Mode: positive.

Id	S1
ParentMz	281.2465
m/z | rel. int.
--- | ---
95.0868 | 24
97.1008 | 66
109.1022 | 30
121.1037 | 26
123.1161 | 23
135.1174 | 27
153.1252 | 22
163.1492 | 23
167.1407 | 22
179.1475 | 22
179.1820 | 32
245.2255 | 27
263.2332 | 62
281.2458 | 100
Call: Ion formula C18H33O2+; adduct and structure open. Observed at 5.7 min.

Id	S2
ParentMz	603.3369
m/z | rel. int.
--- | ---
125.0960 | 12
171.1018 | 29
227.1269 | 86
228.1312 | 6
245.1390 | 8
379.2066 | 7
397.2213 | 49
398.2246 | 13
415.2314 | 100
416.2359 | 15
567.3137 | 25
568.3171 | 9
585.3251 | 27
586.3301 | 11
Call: Tentative composition C30H51O12+. Observed at 5.4 min.
Peak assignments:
125.0960 C8H13O+
171.1018 C9H15O3+
227.1269 C12H19O4+
245.1390 C12H21O5+
397.2213 C21H33O7+
415.2314 C21H35O8+
567.3137 C30H47O10+ (loss of 2 H2O)
585.3251 C30H49O11+ (loss of H2O)

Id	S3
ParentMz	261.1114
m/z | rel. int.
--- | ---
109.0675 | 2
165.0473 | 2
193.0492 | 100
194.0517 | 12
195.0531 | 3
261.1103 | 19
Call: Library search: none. Formula candidates: C15H17O4+ 0.51. Precursor loses C5H8 to 193.0492. Observed at 5.8 min.

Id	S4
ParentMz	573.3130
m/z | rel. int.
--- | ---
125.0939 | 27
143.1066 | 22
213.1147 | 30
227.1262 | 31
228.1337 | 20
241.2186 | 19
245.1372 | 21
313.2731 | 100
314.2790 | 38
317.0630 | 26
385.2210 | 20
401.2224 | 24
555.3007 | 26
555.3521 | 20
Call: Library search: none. No formula scored well. Precursor loses H2O to 555.3007. Observed at 5.6 min.

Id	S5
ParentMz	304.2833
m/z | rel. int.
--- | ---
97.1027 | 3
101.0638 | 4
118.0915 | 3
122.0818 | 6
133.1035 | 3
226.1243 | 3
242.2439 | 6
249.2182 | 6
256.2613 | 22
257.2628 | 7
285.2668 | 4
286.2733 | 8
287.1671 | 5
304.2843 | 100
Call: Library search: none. No formula scored well. Precursor loses H2O to 286.2733. Fragments with one fitting formula: 122.0818 C4H12NO3+. Observed at 5.5 min.

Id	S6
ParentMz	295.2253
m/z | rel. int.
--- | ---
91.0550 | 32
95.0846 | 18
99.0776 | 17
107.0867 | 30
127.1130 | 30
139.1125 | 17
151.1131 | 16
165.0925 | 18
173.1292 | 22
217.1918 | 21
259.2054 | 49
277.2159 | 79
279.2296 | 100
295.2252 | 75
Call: Tentative composition C18H31O3+. A better scan would help confirm this. Observed at 5.5 min.

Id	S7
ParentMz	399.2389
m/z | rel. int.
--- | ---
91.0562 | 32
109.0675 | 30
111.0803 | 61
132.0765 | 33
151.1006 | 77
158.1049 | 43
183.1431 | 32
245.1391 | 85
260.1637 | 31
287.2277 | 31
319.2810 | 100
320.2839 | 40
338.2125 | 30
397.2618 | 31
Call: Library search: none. No formula scored well. Precursor loses SO3 to 319.2810. Observed at 5.8 min.

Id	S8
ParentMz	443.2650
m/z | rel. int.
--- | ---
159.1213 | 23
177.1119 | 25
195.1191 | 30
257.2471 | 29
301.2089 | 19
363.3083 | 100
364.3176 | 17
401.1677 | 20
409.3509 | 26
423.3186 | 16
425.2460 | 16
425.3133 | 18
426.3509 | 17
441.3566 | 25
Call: Tentative composition C23H39O8+. This spectrum alone may not be enough to confirm it. Some main peaks are unassigned, so the spectrum may be mixed. Observed at 5.9 min.

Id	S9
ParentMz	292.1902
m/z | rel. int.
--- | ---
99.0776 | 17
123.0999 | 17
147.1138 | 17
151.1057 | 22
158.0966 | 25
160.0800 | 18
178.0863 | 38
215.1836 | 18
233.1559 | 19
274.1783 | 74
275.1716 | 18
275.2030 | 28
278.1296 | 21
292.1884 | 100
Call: C17H26NO3+; most likely C17H25NO3 as [M+H]+. No structure assigned. Observed at 5.7 min.

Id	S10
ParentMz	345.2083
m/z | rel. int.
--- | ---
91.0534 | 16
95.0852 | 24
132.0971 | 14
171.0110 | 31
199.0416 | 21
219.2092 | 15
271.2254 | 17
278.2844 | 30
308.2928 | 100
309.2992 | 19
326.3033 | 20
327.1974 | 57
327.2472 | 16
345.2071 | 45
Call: Tentative composition C21H29O4+. This spectrum alone may not be enough to confirm it. Some main peaks are unassigned, so the spectrum may be mixed. Observed at 5.7 min.

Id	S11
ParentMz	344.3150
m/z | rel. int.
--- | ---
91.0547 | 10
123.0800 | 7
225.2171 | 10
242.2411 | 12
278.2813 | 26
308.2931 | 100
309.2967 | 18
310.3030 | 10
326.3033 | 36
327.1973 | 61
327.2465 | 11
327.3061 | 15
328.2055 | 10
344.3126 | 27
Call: Tentative composition C20H42NO3+. Observed at 5.7 min.

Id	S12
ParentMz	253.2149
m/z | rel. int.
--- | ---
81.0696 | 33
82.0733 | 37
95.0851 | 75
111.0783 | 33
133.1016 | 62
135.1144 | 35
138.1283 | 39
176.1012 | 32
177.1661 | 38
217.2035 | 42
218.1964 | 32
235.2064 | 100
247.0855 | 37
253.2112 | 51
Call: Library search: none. No formula scored well. Fragments with one fitting formula: 95.0851 C7H11+, 81.0696 C6H9+. Observed at 5.7 min.

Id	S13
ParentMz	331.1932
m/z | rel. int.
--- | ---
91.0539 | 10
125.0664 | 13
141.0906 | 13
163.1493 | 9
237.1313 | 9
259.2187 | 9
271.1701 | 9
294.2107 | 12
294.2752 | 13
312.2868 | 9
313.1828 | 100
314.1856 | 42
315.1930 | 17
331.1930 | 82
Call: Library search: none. No formula scored well. Precursor loses H2O to 313.1828. Fragments with one fitting formula: 163.1493 C12H19+, 91.0539 C7H7+. Observed at 5.5 min.

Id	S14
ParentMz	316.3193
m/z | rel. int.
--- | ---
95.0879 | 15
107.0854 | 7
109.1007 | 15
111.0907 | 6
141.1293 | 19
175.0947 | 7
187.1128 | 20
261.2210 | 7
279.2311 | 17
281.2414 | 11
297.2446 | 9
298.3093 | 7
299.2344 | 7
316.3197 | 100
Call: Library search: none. No formula scored well. Precursor loses H2O to 298.3093. Fragments with one fitting formula: 109.1007 C8H13+, 107.0854 C8H11+. Observed at 5.9 min.

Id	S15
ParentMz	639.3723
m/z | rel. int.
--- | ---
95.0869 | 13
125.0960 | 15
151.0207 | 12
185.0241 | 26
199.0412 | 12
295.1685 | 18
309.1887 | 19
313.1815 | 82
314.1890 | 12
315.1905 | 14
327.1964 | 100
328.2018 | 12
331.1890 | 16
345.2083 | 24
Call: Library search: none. No formula scored well. Observed at 5.7 min.

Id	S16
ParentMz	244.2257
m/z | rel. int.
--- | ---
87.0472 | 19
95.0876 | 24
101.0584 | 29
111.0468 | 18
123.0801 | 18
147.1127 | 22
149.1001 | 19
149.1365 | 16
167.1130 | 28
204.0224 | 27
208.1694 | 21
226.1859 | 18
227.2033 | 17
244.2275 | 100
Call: Tentative composition C14H30NO2+. This spectrum alone may not be enough to confirm it. Some main peaks are unassigned, so the spectrum may be mixed. Observed at 5.6 min.

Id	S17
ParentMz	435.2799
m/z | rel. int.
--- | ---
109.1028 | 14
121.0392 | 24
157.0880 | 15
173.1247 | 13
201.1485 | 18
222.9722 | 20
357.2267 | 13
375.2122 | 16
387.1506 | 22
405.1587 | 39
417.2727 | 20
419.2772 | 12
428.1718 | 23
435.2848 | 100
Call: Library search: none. No formula scored well. Observed at 5.5 min.

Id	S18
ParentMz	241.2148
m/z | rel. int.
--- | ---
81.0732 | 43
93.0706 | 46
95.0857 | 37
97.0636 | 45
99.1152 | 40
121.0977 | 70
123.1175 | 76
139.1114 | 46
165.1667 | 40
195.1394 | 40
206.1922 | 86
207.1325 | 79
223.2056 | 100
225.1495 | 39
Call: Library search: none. No formula scored well. Fragments with one fitting formula: 95.0857 C7H11+. Observed at 5.6 min.

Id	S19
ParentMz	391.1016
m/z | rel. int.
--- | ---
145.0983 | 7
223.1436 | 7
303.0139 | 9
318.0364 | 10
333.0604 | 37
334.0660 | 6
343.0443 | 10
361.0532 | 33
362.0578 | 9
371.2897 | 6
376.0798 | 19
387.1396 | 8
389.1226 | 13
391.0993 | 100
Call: Tentative composition C19H19O9+. Observed at 5.6 min.

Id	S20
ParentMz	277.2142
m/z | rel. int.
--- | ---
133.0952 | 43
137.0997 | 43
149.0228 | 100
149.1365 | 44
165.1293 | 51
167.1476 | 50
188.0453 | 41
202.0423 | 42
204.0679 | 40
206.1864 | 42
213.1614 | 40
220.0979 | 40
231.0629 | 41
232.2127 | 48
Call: Tentative composition C18H29O2+. A better scan would help confirm this. Some main peaks are unassigned, so the spectrum may be mixed. Observed at 5.5 min.

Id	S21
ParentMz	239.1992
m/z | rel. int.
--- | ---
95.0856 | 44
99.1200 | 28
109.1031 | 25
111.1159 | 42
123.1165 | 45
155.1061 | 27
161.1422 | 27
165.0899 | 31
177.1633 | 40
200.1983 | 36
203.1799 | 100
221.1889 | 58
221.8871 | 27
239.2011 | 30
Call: Tentative composition C15H27O2+. Observed at 5.8 min.

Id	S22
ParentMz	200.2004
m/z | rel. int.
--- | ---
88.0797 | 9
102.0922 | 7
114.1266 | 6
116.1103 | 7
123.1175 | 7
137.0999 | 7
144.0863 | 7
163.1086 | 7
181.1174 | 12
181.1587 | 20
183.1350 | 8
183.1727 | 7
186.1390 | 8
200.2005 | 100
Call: Tentative composition C12H26NO+. A better scan would help confirm this. Observed at 5.8 min.

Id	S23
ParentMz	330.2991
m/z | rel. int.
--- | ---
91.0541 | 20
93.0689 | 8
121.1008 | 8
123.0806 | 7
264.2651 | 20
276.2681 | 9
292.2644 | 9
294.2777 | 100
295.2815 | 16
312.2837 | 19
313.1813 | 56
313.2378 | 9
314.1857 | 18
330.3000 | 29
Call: Tentative composition C19H40NO3+. Observed at 5.5 min.

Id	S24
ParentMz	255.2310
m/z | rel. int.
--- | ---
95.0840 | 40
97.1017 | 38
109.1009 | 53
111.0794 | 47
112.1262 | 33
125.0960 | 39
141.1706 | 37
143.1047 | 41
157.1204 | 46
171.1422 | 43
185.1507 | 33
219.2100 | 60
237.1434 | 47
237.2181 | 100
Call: Ion formula C16H31O2+; adduct and structure open. Some main peaks are unassigned, so the spectrum may be mixed. Observed at 5.9 min.

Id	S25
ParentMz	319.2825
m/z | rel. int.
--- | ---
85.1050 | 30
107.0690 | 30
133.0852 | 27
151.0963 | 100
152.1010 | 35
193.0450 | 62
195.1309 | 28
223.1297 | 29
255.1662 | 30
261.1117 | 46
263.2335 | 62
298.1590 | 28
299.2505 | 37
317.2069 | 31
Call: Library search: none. No formula scored well. Observed at 5.8 min.

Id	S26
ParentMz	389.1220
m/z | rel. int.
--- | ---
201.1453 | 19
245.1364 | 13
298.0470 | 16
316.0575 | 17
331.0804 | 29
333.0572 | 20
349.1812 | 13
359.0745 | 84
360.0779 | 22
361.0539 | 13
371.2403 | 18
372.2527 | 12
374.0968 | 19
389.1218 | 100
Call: C20H21O8+; most likely C20H20O8 as [M+H]+. No structure assigned. Observed at 5.7 min.

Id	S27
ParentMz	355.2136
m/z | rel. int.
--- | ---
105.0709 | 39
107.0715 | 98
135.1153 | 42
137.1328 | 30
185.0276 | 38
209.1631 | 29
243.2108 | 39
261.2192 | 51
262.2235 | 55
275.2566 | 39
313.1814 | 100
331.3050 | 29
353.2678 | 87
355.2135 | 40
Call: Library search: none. No formula scored well. Precursor loses SO3 to 275.2566. Fragments with one fitting formula: 137.1328 C10H17+, 105.0709 C8H9+. Observed at 5.7 min.

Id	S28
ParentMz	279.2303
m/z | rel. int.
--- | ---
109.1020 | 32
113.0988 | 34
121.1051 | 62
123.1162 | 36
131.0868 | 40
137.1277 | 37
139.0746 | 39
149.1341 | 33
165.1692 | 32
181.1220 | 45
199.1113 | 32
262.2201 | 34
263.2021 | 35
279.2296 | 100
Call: Tentative composition C18H31O2+. A better scan would help confirm this. Some main peaks are unassigned, so the spectrum may be mixed. Observed at 5.5 min.

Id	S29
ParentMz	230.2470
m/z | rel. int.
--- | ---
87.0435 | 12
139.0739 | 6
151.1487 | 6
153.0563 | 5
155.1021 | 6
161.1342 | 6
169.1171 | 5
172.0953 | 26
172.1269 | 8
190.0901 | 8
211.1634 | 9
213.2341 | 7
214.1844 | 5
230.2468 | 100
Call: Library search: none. No formula scored well. Observed at 5.5 min.

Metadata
Organism: Homo sapiens
Instrument: maXis
Run details: material: skin of right hand
Title: Amazon urbanization skin and environmental samples
Keywords: Amazon, skin, environment, urbanization
